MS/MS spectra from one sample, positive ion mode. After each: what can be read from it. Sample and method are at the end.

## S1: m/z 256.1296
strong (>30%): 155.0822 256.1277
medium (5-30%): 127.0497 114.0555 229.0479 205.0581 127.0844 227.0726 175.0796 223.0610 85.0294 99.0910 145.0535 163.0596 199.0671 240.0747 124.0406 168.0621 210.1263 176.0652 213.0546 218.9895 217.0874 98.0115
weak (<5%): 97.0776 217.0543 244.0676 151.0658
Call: Small ions: 155.0822 C7H11N2O2+, 114.0555 C5H8NO2+. Formula candidates: C11H18N3O4+, score 0.09. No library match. Retention time: 23 s.

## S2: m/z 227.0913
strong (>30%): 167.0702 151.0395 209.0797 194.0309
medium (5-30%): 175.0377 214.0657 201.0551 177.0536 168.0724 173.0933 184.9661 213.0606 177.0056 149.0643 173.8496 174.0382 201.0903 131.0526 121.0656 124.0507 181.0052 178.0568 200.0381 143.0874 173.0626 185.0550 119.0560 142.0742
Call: Composition C11H15O5+; not identified further. Much of the strong signal is not assigned to this ion. Retention time: 29 s.

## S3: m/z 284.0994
strong (>30%): 152.0570 [C5H6N5O+]
medium (5-30%): 163.0599 [C6H11O5+] 145.0491 [C6H9O4+] 85.0296 153.0578 267.1069 127.0401 [C6H7O3+]
weak (<5%): 180.0885 [C7H10N5O+] 97.0279 105.0541 161.0153 203.0223 284.0965 [C10H14N5O5+ (precursor)] 122.0820 87.0453 146.0533 137.0419 164.0687 91.0384 133.9124 152.1616 201.0406 232.0251 208.2118 212.0515 229.0374 234.0525 154.0460
Call: [M+H]+ of C10H13N5O5; a weak lead is Guanosine, Nc1nc2c(ncn2C2OC(CO)C(O)C2O)c(=O)[nH]1 or something close to it. Retention time: 32 s.
Candidates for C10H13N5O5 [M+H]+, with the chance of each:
  Crotonoside, Nc1nc(O)nc2c1ncn2C1OC(CO)C(O)C1O 5%
  Guanosine, Nc1nc2c(ncn2C2OC(CO)C(O)C2O)c(=O)[nH]1 5%
  not listed 90%

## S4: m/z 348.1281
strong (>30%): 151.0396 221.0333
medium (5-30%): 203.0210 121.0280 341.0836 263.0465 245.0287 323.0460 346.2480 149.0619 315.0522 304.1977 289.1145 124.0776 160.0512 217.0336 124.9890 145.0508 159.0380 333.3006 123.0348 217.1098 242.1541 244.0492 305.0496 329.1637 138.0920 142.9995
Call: Tentative composition C14H22NO9+. A better scan would help confirm this. Much of the strong signal is not assigned to this ion. Retention time: 33 s.

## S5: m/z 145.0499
strong (>30%): 97.0281 [C5H5O2+] 145.0506 [C6H9O4+ (precursor)] 85.0287 [C4H5O2+] 127.0383 [C6H7O3+]
medium (5-30%): 109.0275 99.0429 109.0108
weak (<5%): 81.0342 [C5H5O+] 115.0383 [C5H7O3+] 79.0358 101.0222 97.9156 98.0363 83.0121 84.0451
Call: Composition C6H9O4+; not identified further. A better scan would help confirm this. Retention time: 34 s.

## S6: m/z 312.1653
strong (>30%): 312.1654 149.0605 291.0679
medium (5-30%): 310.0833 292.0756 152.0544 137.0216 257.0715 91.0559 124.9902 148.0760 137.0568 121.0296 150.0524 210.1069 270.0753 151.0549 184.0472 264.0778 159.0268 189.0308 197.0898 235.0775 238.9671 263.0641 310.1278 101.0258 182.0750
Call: Formula: undetermined. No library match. Retention time: 34 s.

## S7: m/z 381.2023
strong (>30%): 160.0755 [C10H10NO+] 381.2021 [C19H29N2O6+ (precursor)] 322.1276
medium (5-30%): 161.0782 323.1324
weak (<5%): 221.0956 132.0827 195.0552 223.1003 110.9769 159.0679 199.0983 348.1098 161.0500 195.0930 226.8573 126.8911 147.9615 201.0524 203.0862 316.1064 231.0801 317.1045 322.0659 122.0264 158.9790 311.0262 311.0690
Call: Ion C19H29N2O6+, likely [M+H]+ of C19H28N2O6; structure open. Retention time: 39 s.
Candidates, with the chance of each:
  C[N+](C)(C)CCc1c[nH]c2ccc(OC3OC(CO)C(O)C(O)C3O)cc12 as [M]+ 16%
  CCN(C)CCc1c[nH]c2ccc(OC3OC(CO)C(O)C(O)C3O)cc12 as [M+H]+ 14%
  CC(C)NCCc1c[nH]c2ccc(OC3OC(CO)C(O)C(O)C3O)cc12 as [M+H]+ (in silico) 5%
  CCN(C)CCc1c[nH]c2cc(OC3OC(CO)C(O)C(O)C3O)ccc12 as [M+H]+ 4%
  not listed 61%

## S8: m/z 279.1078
strong (>30%): 99.0448 [C5H7O2+] 117.0555 [C5H9O3+]
medium (5-30%): 145.0494 [C6H9O4+] 85.0292 [C4H5O2+] 118.0543 100.0445 217.0402 158.0816 260.1174 261.0878 232.0480 169.8995 275.0474 215.0517
weak (<5%): 211.0783 185.0594 155.0148 265.1502 176.0823 191.1089 199.9641 277.1117 200.9948
Call: Ion C11H19O8+, likely [M+H]+ of C11H18O8; structure open. Retention time: 40 s.
Candidates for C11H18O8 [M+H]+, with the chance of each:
  Tuliposide A, C=C(CCO)C(=O)OC1OC(CO)C(O)C(O)C1O 30%
  C=C(CCOC1OC(CO)C(O)C(O)C1O)C(=O)O 20%
  not listed 50%

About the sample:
Sample origin: Citrus sinensis
Acquired on: maXis 4G
Preparation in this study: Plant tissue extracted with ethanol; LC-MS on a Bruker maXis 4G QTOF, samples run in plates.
Genotype: rootstock: Swingle
Strain: Valencia
Material: Leaf
Hlb disease rating: 5
Title: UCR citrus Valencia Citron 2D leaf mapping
